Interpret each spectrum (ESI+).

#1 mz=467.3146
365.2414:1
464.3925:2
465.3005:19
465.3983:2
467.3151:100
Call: Ion formula probably C28H44NaO4+. RT = 479 s

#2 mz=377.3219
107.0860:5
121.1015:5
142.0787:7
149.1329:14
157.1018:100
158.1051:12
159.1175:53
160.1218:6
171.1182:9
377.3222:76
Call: Ion formula probably C28H41+. Estimated probability 0.75. RT = 499 s.
Assigned peaks: 377.3222 C28H41+ (precursor); 171.1182 C13H15+; 159.1175 C12H15+; 157.1018 C12H13+; 149.1329 C11H17+; 121.1015 C9H13+; 107.0860 C8H11+

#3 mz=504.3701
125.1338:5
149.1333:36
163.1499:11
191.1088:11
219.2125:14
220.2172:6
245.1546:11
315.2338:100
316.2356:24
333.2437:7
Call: C30H50NO5+; most likely C30H46O5 as [M+NH4]+. No structure assigned. Estimated probability 0.87. RT = 508 s.
Assigned peaks: 333.2437 C21H33O3+; 315.2338 C21H31O2+; 245.1546 C16H21O2+; 219.2125 C16H27+; 149.1333 C11H17+; 125.1338 C9H17+

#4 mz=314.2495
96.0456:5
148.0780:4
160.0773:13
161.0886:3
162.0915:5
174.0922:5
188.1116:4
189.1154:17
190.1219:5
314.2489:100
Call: Ion formula probably C21H32NO+. Estimated probability 0.64. RT = 503 s.
Structure candidates for C21H31NO [M+H]+, most likely first: 1-methyl-2-undecylquinolin-4-one, CCCCCCCCCCCc1cc(=O)c2ccccc2n1C 0.13; something else 0.87
Assigned peaks: 314.2489 C21H32NO+ (precursor); 189.1154 C12H15NO+•; 174.0922 C11H12NO+; 162.0915 C10H12NO+; 96.0456 C5H6NO+

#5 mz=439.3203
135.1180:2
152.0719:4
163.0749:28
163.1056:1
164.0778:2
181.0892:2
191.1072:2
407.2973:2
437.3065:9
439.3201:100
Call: Low-mass fragments fit 152.0719 C8H10NO2+, 135.1180 C10H15+. RT = 516 s

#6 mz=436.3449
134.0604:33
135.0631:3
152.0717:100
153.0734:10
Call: Low-mass fragments fit 152.0717 C8H10NO2+. Candidate ion formulas, none certain: C26H46NO4+ (score 0.16, explains 67%). RT = 503 s

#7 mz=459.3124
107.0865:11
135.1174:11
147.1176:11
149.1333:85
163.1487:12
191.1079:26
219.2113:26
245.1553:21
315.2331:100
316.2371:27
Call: C28H43O5+; most likely C28H42O5 as [M+H]+. No structure assigned. Estimated probability 0.84. RT = 507 s.
Structure candidates for C28H42O5 [M+H]+, most likely first: Chaxine B, CC(C)C(C)C=CC(C)C1CCC2C(=CC(=O)OC3(C)CCC(O)CC3=O)C(=O)CCC21C 0.19; something else 0.81
Assigned peaks: 315.2331 C21H31O2+; 245.1553 C16H21O2+; 219.2113 C16H27+; 191.1079 C12H15O2+; 163.1487 C12H19+; 149.1333 C11H17+; 147.1176 C11H15+; 135.1174 C10H15+; 107.0865 C8H11+

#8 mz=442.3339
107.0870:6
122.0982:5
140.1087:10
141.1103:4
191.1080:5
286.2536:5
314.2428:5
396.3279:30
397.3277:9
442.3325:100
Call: Ion formula probably C28H44NO3+. RT = 512 s

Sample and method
Source given for the study: food metagenome
Mass spectrometer: maXis
Extract: ethanol
Material: food and beverage
Method: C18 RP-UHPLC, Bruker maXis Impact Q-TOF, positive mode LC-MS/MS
Study: Global Foodomics dataset 3500
